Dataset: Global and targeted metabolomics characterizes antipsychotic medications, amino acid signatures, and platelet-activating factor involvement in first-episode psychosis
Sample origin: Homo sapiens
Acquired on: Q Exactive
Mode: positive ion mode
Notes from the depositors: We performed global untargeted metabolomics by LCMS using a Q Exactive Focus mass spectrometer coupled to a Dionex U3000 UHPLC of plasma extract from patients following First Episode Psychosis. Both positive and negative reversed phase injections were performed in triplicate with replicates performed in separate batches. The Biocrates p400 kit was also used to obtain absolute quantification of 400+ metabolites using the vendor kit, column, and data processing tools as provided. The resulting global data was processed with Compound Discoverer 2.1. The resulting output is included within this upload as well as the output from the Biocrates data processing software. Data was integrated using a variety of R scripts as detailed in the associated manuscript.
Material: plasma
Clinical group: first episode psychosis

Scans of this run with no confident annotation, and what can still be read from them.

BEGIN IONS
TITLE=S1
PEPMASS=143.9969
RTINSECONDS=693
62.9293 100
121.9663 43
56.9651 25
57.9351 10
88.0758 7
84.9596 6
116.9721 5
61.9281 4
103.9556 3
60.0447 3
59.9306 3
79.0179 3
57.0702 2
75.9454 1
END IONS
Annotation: Likely inorganic or metal-containing ion. Estimated probability 0.80.

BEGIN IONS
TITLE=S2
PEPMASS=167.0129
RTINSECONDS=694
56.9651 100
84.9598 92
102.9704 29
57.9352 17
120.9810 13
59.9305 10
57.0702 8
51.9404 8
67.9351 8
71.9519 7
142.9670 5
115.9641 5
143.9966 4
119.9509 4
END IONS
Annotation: Likely inorganic or metal-containing ion. Estimated probability 0.80.

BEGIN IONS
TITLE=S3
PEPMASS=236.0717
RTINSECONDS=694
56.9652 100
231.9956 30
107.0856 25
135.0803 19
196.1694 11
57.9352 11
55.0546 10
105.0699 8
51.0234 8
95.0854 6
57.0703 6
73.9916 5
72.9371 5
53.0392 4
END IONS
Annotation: Likely calcium adduct ion: CaC12H15NNa+. Estimated probability 0.55.

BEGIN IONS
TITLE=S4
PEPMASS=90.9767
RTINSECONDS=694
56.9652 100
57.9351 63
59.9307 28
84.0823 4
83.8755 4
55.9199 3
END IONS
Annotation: Likely inorganic or metal-containing ion. Estimated probability 0.80.

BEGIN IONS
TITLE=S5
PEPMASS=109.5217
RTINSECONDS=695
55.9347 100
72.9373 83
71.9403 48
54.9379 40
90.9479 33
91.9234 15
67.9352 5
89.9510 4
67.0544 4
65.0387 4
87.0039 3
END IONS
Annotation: Likely inorganic or metal-containing ion. Estimated probability 0.80.

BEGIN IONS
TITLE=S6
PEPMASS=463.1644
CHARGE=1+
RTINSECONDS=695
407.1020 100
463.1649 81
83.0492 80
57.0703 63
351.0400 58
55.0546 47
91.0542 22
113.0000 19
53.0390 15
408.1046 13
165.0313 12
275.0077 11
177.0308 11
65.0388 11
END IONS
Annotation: Ion C20H33O8P2+, likely [M+H]+ of C20H32O8P2; structure open. Estimated probability 0.89.
Candidates for C20H32O8P2 [M+H]+, with the chance of each: 0.19 COP1(=O)OCC2(CO1)COP(=O)(Oc1ccc(C(C)(C)C)cc1C(C)(C)C)OC2 (in silico) | 0.81 none of these
Peaks: 53.0390: C4H5+ | 55.0546: C4H7+ | 57.0703: C4H9+ | 65.0388: C5H5+ | 83.0492: C5H7O+ | 91.0542: C7H7+ | 113.0000: CH6O4P+ | 165.0313: C5H10O4P+ | 177.0308: C6H10O4P+ | 275.0077: C6H13O8P2+ (C14H20 lost) | 351.0400: C12H17O8P2+ (C8H16 lost) | 407.1020: C16H25O8P2+ (C4H8 lost) | 463.1649: C20H33O8P2+ (precursor)

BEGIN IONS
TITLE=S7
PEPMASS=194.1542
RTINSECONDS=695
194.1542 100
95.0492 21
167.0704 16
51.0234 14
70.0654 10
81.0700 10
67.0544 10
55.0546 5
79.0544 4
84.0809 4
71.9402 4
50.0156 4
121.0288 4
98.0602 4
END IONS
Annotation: Tentative composition C12H20NO+. Estimated probability 0.71.
Candidates for C12H19NO [M+H]+, with the chance of each: 0.21 1-azatricyclo[7.3.1.05,13]tridecan-2-one, O=C1CCC2CCCC3CCCN1C32 | 0.79 none of these
Peaks: 50.0156: C4H2+• | 51.0234: C4H3+ (C8H17NO lost) | 55.0546: C4H7+ (C8H13NO lost) | 67.0544: C5H7+ (C7H13NO lost) | 70.0654: C4H8N+ (C8H12O lost) | 79.0544: C6H7+ (C6H13NO lost) | 81.0700: C6H9+ (C6H11NO lost) | 84.0809: C5H10N+ (C7H10O lost) | 95.0492: C6H7O+ (C6H13N lost) | 98.0602: C5H8NO+ (C7H12 lost) | 194.1542: C12H20NO+ (precursor)

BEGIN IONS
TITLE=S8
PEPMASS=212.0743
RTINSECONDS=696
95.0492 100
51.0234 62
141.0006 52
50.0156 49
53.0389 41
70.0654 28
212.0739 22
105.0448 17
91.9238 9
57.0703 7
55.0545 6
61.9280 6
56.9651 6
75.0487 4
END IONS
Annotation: Tentative composition C10H14NO2S+. Estimated probability 0.54.
Candidates for C10H13NO2S [M+H]+, with the chance of each: 0.44 1-(benzenesulfonyl)pyrrolidine, O=S(=O)(c1ccccc1)N1CCCC1 | 0.56 none of these
Peaks: 50.0156: C4H2+• | 51.0234: C4H3+ (C6H11NO2S lost) | 53.0389: C4H5+ (C6H9NO2S lost) | 55.0545: C4H7+ (C6H7NO2S lost) | 57.0703: C4H9+ (C6H5NO2S lost) | 70.0654: C4H8N+ (C6H6O2S lost) | 95.0492: C6H7O+ (C4H7NOS lost) | 141.0006: C6H5O2S+ (C4H9N lost) | 212.0739: C10H14NO2S+ (precursor)

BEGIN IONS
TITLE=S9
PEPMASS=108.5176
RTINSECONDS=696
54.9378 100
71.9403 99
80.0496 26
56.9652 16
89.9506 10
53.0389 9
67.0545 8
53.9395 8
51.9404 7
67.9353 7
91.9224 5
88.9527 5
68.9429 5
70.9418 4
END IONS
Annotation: Likely inorganic or metal-containing ion. Estimated probability 0.80.

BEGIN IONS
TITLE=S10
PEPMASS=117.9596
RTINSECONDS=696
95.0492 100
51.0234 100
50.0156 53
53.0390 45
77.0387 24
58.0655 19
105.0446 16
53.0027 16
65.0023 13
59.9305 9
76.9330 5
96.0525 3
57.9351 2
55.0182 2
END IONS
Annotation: Formula: undetermined. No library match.

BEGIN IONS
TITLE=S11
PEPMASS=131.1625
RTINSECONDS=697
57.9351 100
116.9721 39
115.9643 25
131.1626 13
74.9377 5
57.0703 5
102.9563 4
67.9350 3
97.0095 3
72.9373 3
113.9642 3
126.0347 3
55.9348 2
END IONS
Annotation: Likely inorganic or metal-containing ion. Estimated probability 0.80.

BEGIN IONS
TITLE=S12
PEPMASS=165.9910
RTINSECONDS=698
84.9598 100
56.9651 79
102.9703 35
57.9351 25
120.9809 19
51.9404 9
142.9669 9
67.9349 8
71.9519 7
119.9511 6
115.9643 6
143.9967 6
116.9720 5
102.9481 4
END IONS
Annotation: Likely inorganic or metal-containing ion. Estimated probability 0.80.

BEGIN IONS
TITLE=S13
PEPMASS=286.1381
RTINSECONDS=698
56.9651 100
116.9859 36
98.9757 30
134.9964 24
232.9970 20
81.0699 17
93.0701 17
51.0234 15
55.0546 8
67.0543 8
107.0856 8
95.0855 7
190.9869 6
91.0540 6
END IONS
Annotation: Low-mass fragments fit 107.0856 C8H11+, 95.0855 C7H11+, 93.0701 C7H9+, 91.0540 C7H7+, 81.0699 C6H9+, 67.0543 C5H7+, 55.0546 C4H7+, 51.0234 C4H3+. Formula: undetermined. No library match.

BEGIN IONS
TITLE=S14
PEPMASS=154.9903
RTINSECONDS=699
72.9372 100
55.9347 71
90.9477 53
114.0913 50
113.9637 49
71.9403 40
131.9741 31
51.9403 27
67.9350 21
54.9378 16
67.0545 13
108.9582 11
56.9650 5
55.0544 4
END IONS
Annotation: Likely inorganic or metal-containing ion. Estimated probability 0.80.

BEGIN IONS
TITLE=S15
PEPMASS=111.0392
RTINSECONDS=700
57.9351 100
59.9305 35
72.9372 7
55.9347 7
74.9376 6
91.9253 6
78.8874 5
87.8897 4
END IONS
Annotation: Likely inorganic or metal-containing ion. Estimated probability 0.80.

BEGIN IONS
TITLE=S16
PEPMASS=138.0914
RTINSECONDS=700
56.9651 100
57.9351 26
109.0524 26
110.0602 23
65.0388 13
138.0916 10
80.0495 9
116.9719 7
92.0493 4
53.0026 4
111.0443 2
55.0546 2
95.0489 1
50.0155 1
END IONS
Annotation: The ion is C8H12NO+. Some main peaks are unassigned, so the spectrum may be mixed.

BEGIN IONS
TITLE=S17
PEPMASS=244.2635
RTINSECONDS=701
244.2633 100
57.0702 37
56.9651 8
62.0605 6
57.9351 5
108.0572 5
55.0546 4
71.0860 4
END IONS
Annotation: Ion C15H34NO+, likely [M+H]+ of C15H33NO; structure open. Estimated probability 0.87.
Candidates for C15H33NO [M+H]+, with the chance of each: 0.16 2-tridecoxyethanamine, CCCCCCCCCCCCCOCCN | 0.11 laurixamine, CCCCCCCCCCCCOCCCN | 0.06 tetradecoxymethanamine, CCCCCCCCCCCCCCOCN | 0.05 2-(tridecan-2-ylamino)ethanol, CCCCCCCCCCCC(C)NCCO | 0.62 none of these
Peaks: 55.0546: C4H7+ (C11H27NO lost) | 57.0702: C4H9+ (C11H25NO lost) | 62.0605: C2H8NO+ (C13H26 lost) | 71.0860: C5H11+ (C10H23NO lost) | 244.2633: C15H34NO+ (precursor)

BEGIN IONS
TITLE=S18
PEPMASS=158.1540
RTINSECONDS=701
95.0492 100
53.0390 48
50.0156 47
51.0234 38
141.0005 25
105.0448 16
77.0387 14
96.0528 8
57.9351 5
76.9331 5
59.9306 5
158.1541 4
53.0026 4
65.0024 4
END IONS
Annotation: Formula: undetermined. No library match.

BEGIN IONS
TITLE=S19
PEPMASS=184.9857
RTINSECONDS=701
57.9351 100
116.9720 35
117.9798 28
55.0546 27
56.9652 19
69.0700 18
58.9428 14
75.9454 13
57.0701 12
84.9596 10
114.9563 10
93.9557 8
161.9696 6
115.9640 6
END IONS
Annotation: Likely inorganic or metal-containing ion. Estimated probability 0.80.

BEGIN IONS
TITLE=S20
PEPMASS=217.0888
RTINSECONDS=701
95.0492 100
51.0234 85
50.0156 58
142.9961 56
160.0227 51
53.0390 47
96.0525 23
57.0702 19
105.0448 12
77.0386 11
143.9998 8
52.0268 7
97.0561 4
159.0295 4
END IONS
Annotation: Formula candidates: C10H17O3S+, score 0.50. If C10H17O3S+: fragments: 95.0492 C6H7O+, 77.0386 C6H5+, 57.0702 C4H9+, 53.0390 C4H5+, 51.0234 C4H3+. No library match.

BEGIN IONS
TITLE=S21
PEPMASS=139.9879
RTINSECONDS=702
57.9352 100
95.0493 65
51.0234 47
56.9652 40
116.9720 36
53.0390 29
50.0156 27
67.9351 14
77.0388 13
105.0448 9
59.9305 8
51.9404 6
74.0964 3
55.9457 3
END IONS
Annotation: Formula: undetermined. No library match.

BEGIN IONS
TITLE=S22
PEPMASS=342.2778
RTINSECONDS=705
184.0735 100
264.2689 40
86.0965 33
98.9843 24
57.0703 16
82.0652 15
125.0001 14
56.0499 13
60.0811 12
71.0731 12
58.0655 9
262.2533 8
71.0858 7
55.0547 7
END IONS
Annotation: Low-mass fragments fit 86.0965 C5H12N+, 82.0652 C5H8N+, 71.0858 C5H11+, 60.0811 C3H10N+, 58.0655 C3H8N+, 57.0703 C4H9+, 56.0499 C3H6N+, 55.0547 C4H7+. Formula: undetermined. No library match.

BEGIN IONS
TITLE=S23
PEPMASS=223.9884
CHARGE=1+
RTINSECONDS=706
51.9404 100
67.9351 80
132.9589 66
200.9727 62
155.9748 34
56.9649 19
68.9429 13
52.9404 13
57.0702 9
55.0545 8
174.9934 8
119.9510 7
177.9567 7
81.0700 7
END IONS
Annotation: Likely inorganic or metal-containing ion. Estimated probability 0.80.

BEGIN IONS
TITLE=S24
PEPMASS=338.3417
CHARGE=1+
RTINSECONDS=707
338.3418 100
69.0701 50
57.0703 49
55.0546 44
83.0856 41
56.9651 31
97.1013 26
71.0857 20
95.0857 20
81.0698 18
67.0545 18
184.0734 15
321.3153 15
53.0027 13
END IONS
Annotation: Precursor loses NH3 to 321.3153. Formula candidates: C22H44NO+, score 0.85. If right, neutral C22H43NO, [M+H]+. If C22H44NO+: peaks explained: 321.3153 C22H41O+, 97.1013 C7H13+, 95.0857 C7H11+, 83.0856 C6H11+, 81.0698 C6H9+, 71.0857 C5H11+, 69.0701 C5H9+, 67.0545 C5H7+, 57.0703 C4H9+, 55.0546 C4H7+, 53.0027 C3HO+. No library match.

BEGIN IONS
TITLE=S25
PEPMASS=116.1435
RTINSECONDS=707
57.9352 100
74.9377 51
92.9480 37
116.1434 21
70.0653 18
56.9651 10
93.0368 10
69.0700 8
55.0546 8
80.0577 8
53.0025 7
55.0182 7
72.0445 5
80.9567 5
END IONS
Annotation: Formula: undetermined. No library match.

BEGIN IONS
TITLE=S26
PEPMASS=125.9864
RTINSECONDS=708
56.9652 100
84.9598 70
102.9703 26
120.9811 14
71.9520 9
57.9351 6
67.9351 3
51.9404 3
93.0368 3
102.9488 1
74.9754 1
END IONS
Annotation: Likely inorganic or metal-containing ion. Estimated probability 0.80.

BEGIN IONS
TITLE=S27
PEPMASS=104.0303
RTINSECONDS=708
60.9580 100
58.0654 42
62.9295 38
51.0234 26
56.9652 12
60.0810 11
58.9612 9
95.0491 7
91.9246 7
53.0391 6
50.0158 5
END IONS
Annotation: Formula: undetermined. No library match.

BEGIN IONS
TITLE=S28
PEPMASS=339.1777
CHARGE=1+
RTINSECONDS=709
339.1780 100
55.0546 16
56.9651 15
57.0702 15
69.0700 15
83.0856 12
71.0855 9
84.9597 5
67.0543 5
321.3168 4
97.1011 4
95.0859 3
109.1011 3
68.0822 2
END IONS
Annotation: Low-mass fragments fit 109.1011 C8H13+, 97.1011 C7H13+, 95.0859 C7H11+, 83.0856 C6H11+, 71.0855 C5H11+, 69.0700 C5H9+, 67.0543 C5H7+, 57.0702 C4H9+, 55.0546 C4H7+. Formula: undetermined. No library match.

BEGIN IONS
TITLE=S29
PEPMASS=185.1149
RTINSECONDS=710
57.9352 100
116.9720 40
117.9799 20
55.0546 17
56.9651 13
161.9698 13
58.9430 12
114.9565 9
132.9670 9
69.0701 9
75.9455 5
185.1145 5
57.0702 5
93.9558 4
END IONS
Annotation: Formula: undetermined. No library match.
